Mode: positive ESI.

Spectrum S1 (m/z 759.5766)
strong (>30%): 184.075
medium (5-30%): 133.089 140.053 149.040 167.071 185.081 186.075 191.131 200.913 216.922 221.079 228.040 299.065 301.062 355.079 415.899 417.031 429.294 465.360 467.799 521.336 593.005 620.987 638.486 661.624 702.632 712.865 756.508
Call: Tentative composition C42H81NO8P+. The selected precursor is its M+1 isotope peak. It comes off at 12.0 min.

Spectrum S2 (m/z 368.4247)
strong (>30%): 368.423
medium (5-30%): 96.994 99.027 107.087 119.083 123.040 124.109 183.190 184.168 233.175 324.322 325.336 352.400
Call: Tentative composition C25H54N+. It comes off at 12.2 min.

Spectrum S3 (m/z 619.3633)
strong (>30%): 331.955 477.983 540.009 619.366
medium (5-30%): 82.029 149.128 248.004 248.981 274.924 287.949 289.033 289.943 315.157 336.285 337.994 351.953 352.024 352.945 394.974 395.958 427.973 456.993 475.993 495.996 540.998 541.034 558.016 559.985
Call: Low-mass fragments fit 149.128 C6H17N2O2+, 82.029 C4H4NO+. It comes off at 12.2 min.

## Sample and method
Species named by the depositors: Homo sapiens
MS platform: maXis
Preparation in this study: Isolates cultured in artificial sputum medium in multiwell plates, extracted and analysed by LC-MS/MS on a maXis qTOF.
Medium: artificial sputum medium
Material: culture
Study: CF Strains ASM Media
Repository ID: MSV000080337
